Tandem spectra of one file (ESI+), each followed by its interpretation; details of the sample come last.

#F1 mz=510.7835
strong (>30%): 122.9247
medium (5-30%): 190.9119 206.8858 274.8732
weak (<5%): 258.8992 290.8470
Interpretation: Likely inorganic or metal-containing ion. Elutes at 0.6 min.

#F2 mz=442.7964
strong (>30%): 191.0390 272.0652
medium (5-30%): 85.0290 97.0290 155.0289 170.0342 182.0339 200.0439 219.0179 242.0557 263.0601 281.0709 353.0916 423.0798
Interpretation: Low-mass fragments fit 97.0290 C5H5O2+, 85.0290 C4H5O2+. Formula: undetermined. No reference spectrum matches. Elutes at 0.6 min.

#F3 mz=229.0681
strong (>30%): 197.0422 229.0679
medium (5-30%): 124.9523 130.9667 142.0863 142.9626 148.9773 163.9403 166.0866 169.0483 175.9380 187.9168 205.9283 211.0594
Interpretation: Ion formula probably C8H14NaO6+. This ion alone may not settle the call. Elutes at 1.0 min.

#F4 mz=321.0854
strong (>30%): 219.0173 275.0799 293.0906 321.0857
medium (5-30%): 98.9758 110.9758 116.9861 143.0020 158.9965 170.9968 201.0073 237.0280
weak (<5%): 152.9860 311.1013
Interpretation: Likely metal adduct ion. Elutes at 2.4 min.

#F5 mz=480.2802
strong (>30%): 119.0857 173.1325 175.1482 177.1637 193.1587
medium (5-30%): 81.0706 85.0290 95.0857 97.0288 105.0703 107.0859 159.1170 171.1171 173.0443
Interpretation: Ion formula probably C22H42NO10+. Elutes at 3.2 min.
Fragment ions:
  m/z 193.1587 C13H21O+
  m/z 177.1637 C13H21+
  m/z 175.1482 C13H19+
  m/z 173.1325 C13H17+
  m/z 173.0443 C7H9O5+
  m/z 171.1171 C13H15+
  m/z 159.1170 C12H15+
  m/z 119.0857 C9H11+
  m/z 107.0859 C8H11+
  m/z 105.0703 C8H9+
  m/z 97.0288 C5H5O2+
  m/z 95.0857 C7H11+
  m/z 85.0290 C4H5O2+
  m/z 81.0706 C6H9+

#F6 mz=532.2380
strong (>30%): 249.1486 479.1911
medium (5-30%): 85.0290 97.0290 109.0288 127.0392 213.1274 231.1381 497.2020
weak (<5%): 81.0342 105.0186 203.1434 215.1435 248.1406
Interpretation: Ion formula probably C24H38NO12+. Elutes at 3.2 min.
Fragment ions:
  m/z 497.2020 C24H33O11+
  m/z 479.1911 C24H31O10+
  m/z 249.1486 C15H21O3+
  m/z 231.1381 C15H19O2+
  m/z 213.1274 C15H17O+
  m/z 127.0392 C6H7O3+
  m/z 109.0288 C6H5O2+
  m/z 105.0186 C3H5O4+
  m/z 97.0290 C5H5O2+
  m/z 85.0290 C4H5O2+

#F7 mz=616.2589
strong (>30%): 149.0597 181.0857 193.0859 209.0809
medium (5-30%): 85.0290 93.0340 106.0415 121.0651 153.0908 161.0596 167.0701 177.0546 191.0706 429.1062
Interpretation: [M+NH4]+ of C28H38O14; a weak lead is COc1cc(C=CCO)cc(OC)c1OC(CO)C(O)c1cc(OC)c(OC2OC(CO)C(O)C(O)C2O)c(OC)c1 or something close to it. Likely class: Lignan glycosides. Elutes at 3.3 min.
Ranked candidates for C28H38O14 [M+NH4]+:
  0.11 COc1cc(C=CCO)cc(OC)c1OC(CO)C(O)c1cc(OC)c(OC2OC(CO)C(O)C(O)C2O)c(OC)c1
  0.09 COc1cc(C(O)C(COC2OC(CO)C(O)C(O)C2O)Oc2c(OC)cc(C=CCO)cc2OC)cc(OC)c1O
  0.04 COc1cc(C(O)C(CO)Oc2c(OC)cc(C=CCOC3OC(CO)C(O)C(O)C3O)cc2OC)cc(OC)c1O
  0.03 COc1cc(C(O)C(COC2C(O)OC(CO)C(O)C2O)Oc2c(OC)cc(C=CCO)cc2OC)cc(OC)c1O
  0.73 other
Fragment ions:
  m/z 209.0809 C11H13O4+
  m/z 193.0859 C11H13O3+
  m/z 191.0706 C11H11O3+
  m/z 181.0857 C10H13O3+
  m/z 177.0546 C10H9O3+
  m/z 167.0701 C9H11O3+
  m/z 161.0596 C10H9O2+
  m/z 153.0908 C9H13O2+
  m/z 149.0597 C9H9O2+
  m/z 121.0651 C8H9O+
  m/z 93.0340 C6H5O+
  m/z 85.0290 C4H5O2+

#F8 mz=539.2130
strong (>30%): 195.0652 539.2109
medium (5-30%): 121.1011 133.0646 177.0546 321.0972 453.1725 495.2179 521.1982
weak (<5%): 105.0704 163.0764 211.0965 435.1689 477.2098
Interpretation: Ion formula probably C26H35O12+. This ion alone may not settle the call. Elutes at 3.7 min.
Fragment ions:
  m/z 539.2109 precursor
  m/z 321.0972 C16H17O7+
  m/z 195.0652 C10H11O4+
  m/z 177.0546 C10H9O3+
  m/z 133.0646 C9H9O+
  m/z 121.1011 C9H13+
  m/z 105.0704 C8H9+

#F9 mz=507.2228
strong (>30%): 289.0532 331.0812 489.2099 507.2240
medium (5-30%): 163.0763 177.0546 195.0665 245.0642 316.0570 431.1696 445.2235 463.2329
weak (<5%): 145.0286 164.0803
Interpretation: Neutral losses: CO2 to 463.2329. Formula: undetermined. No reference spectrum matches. Elutes at 3.7 min.

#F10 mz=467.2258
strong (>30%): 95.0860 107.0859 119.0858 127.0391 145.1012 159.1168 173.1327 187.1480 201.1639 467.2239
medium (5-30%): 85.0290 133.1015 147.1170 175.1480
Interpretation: Low-mass fragments fit 173.1327 C13H17+, 159.1168 C12H15+, 147.1170 C11H15+, 145.1012 C11H13+, 133.1015 C10H13+, 127.0391 C6H7O3+, 119.0858 C9H11+, 107.0859 C8H11+, 95.0860 C7H11+, 85.0290 C4H5O2+. Formula candidates: C22H36NaO9+ (91% of fragment height). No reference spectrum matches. Elutes at 3.7 min.

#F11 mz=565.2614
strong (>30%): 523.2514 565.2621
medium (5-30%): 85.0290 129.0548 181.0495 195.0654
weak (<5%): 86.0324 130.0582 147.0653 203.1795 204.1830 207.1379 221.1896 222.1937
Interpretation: Neutral losses: C2H2O to 523.2514. Low-mass fragments fit 147.0653 C6H11O4+, 129.0548 C6H9O3+, 85.0290 C4H5O2+. Formula: undetermined. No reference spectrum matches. Elutes at 4.0 min.

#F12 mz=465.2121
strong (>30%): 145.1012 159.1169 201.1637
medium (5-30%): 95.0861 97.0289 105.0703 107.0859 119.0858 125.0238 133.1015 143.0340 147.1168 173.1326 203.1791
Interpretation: Ion formula probably C24H33O9+. Elutes at 4.4 min.
Fragment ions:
  m/z 203.1791 C15H23+
  m/z 201.1637 C15H21+
  m/z 173.1326 C13H17+
  m/z 159.1169 C12H15+
  m/z 147.1168 C11H15+
  m/z 145.1012 C11H13+
  m/z 143.0340 C6H7O4+
  m/z 133.1015 C10H13+
  m/z 125.0238 C6H5O3+
  m/z 119.0858 C9H11+
  m/z 107.0859 C8H11+
  m/z 105.0703 C8H9+
  m/z 97.0289 C5H5O2+
  m/z 95.0861 C7H11+

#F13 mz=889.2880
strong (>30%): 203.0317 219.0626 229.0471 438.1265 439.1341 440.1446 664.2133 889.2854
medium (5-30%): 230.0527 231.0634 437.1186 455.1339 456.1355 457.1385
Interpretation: C44H50NaO18+; most likely C44H50O18 as [M+Na]+. No structure assigned. Likely class: Furanoid lignans. Elutes at 4.4 min.
Ranked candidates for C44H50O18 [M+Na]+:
  0.20 COc1cc(C(=O)C(CO)Oc2c(OC)cc(C3OCC4C(c5cc(OC)c(OC(CO)C(=O)c6cc(OC)c(O)c(OC)c6)c(OC)c5)OCC34)cc2OC)cc(OC)c1O (in silico)
  0.80 other
Fragment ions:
  m/z 889.2854 precursor
  m/z 664.2133 C33H37NaO13+•
  m/z 456.1355 C31H20O4+•
  m/z 455.1339 C24H23O9+
  m/z 440.1446 C22H25NaO8+•
  m/z 439.1341 C31H19O3+
  m/z 438.1265 C31H18O3+•
  m/z 437.1186 C31H17O3+
  m/z 231.0634 C11H12NaO4+
  m/z 229.0471 C11H10NaO4+
  m/z 219.0626 C10H12NaO4+
  m/z 203.0317 C9H8NaO4+

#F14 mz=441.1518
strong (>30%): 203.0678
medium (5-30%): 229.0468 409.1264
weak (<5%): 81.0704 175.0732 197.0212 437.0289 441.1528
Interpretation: C22H26NaO8+; most likely C22H26O8 as [M+Na]+. No structure assigned. This scan alone may not settle the call. Elutes at 4.8 min.
Fragment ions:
  m/z 441.1528 precursor
  m/z 409.1264 C21H22NaO7+
  m/z 229.0468 C11H10NaO4+
  m/z 203.0678 C10H12NaO3+
  m/z 175.0732 C9H12NaO2+

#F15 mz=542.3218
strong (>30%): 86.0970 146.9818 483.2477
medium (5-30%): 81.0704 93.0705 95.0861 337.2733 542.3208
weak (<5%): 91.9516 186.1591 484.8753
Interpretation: Probably LPC 18:2, C26H50NO7P, as [M+Na]+. Elutes at 5.5 min.
Fragment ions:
  m/z 542.3208 precursor
  m/z 483.2477 C23H41NaO7P+
  m/z 146.9818 C2H5NaO4P+
  m/z 95.0861 C7H11+
  m/z 93.0705 C7H9+
  m/z 86.0970 C5H12N+
  m/z 81.0704 C6H9+

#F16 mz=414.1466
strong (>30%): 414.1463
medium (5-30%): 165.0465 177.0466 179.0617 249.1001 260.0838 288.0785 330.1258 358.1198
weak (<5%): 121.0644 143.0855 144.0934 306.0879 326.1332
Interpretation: Ion formula probably C23H25ClNO4+. Elutes at 7.2 min.
Fragment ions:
  m/z 414.1463 precursor
  m/z 330.1258 C19H21ClNO2+
  m/z 288.0785 C16H15ClNO2+
  m/z 260.0838 C15H15ClNO+
  m/z 249.1001 C13H15NO4+•
  m/z 179.0617 C11H12Cl+
  m/z 177.0466 C11H10Cl+
  m/z 165.0465 C10H10Cl+
  m/z 144.0934 C11H12+•
  m/z 143.0855 C11H11+
  m/z 121.0644 C8H9O+

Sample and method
Organism: Stachytarpheta cayennensis
Instrument: Q Exactive
Sample metadata: material: plant; method: C18 reverse phase, positive mode, Q Exactive; latitude and longitude as deposited: 21.62 N, 158.02 W; extract: methanol-water (4:1)
Data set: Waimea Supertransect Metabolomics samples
